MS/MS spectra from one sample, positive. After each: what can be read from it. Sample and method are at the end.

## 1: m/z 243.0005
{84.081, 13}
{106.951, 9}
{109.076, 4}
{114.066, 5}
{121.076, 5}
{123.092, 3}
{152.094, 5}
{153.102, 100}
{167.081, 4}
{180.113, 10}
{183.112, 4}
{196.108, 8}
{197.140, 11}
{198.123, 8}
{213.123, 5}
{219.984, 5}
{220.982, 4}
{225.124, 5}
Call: No formula scored well. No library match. Eluted at 15 s.

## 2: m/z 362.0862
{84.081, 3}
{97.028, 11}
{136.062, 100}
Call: Likely formula C11H16N5O7P ([M+H]+, ion C11H17N5O7P+). Eluted at 21 s.
Possible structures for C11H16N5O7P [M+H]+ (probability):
- COP(=O)(O)OCC1OC(n2cnc3c(N)ncnc32)C(O)C1O, p=16%
- none of these, p=84%
Assigned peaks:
- 136.062: C5H6N5+
- 97.028: C5H5O2+

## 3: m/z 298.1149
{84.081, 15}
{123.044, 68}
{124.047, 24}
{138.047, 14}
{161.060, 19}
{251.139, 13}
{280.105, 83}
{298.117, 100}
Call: Mass differences fit H2O to 280.105. Fragments with one fitting formula: 123.044 C7H7O2+, 84.081 C5H10N+. Possible markers: 84.081 (lysine or pipecolate immonium). Ranked ion formulas (unconfirmed): C9H21N3O6P+ (90% of fragment height). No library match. Eluted at 162 s.

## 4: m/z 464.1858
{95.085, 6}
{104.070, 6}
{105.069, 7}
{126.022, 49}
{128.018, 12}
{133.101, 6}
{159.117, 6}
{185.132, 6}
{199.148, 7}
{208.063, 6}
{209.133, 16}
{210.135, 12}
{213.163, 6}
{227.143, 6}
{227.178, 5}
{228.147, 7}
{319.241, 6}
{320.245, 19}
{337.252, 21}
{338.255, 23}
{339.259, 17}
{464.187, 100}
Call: Fragments with one fitting formula: 159.117 C12H15+, 133.101 C10H13+, 105.069 C8H9+, 104.070 C4H10NO2+, 95.085 C7H11+. No formula scored well. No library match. Eluted at 227 s.

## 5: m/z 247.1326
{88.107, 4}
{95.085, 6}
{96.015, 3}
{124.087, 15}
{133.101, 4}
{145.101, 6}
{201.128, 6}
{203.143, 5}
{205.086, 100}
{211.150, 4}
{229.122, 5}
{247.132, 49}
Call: Composition C15H19O3+; not identified further. This scan alone may not settle the call. Eluted at 235 s.
Assigned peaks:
- 247.132: C15H19O3+ (precursor)
- 229.122: C15H17O2+ (H2O lost)
- 205.086: C12H13O3+ (C3H6 lost)
- 203.143: C14H19O+ (CO2 lost)
- 201.128: C14H17O+ (CH2O2 lost)
- 145.101: C11H13+ (C4H6O3 lost)
- 133.101: C10H13+ (C5H6O3 lost)
- 95.085: C7H11+ (C8H8O3 lost)

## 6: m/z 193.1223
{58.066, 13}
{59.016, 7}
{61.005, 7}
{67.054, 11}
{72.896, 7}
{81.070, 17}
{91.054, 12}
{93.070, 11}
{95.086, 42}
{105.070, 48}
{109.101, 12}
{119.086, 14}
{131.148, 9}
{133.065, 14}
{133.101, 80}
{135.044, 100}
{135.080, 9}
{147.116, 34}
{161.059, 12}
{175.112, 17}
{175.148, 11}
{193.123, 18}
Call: Tentatively Jasmonic acid, CCC=CCC1C(=O)CCC1CC(=O)O or a related isomer (C12H18O3, [M+H-H2O]+). Eluted at 272 s.
Possible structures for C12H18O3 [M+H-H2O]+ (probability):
- Jasmonic acid, CCC=CCC1C(=O)CCC1CC(=O)O, p=13%
- none of these, p=87%
Assigned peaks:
- 193.123: C12H17O2+ (precursor)
- 175.112: C12H15O+ (H2O lost)
- 147.116: C11H15+ (CH2O2 lost)
- 135.080: C9H11O+ (C3H6O lost)
- 135.044: C8H7O2+ (C4H10 lost)
- 133.101: C10H13+ (C2H4O2 lost)
- 133.065: C9H9O+ (C3H8O lost)
- 119.086: C9H11+ (C3H6O2 lost)
- 109.101: C8H13+ (C4H4O2 lost)
- 105.070: C8H9+ (C4H8O2 lost)
- 95.086: C7H11+ (C5H6O2 lost)
- 93.070: C7H9+ (C5H8O2 lost)
- 91.054: C7H7+ (C5H10O2 lost)
- 81.070: C6H9+ (C6H8O2 lost)
- 67.054: C5H7+ (C7H10O2 lost)

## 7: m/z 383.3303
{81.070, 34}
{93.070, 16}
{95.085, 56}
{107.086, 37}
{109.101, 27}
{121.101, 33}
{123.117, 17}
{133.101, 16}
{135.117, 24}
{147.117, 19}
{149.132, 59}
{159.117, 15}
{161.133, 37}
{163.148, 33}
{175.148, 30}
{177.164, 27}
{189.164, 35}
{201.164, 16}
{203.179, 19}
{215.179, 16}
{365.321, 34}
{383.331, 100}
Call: Likely formula C27H42O ([M+H]+, ion C27H43O+). Likely class: Steroids and steroid derivatives. Eluted at 424 s.
Assigned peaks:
- 383.331: C27H43O+ (precursor)
- 365.321: C27H41+ (H2O lost)
- 215.179: C16H23+ (C11H20O lost)
- 203.179: C15H23+ (C12H20O lost)
- 201.164: C15H21+ (C12H22O lost)
- 189.164: C14H21+ (C13H22O lost)
- 177.164: C13H21+
- 175.148: C13H19+
- 163.148: C12H19+
- 161.133: C12H17+
- 159.117: C12H15+
- 149.132: C11H17+
- 147.117: C11H15+
- 135.117: C10H15+
- 133.101: C10H13+
- 123.117: C9H15+
- 121.101: C9H13+
- 109.101: C8H13+
- 107.086: C8H11+
- 95.085: C7H11+
- 93.070: C7H9+
- 81.070: C6H9+

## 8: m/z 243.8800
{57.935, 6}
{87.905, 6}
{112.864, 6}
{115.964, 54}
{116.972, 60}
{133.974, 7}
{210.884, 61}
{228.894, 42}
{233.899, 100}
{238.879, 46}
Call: Reads as inorganic or metal-containing ion. Eluted at 714 s.

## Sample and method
Source: Mus musculus
Mass spectrometer: Q Exactive
Preparation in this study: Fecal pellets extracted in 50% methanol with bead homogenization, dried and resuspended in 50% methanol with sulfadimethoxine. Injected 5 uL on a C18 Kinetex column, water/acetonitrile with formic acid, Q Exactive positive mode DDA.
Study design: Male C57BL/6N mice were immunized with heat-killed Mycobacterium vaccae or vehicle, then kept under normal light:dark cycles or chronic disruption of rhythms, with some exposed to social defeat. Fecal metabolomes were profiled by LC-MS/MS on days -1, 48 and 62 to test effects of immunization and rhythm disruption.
Latitude and longitude as deposited: 40.10 N, 107.25 W
Time: day 48
Setting: normal light:dark cycle
Method: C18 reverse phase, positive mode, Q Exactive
Material: feces
Strain: C57BL/6N
Treatment: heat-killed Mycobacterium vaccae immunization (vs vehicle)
Social defeat: SD
Title: ONR Primary - Stool
Keywords: GNPS, stool, sleep, metabolomics
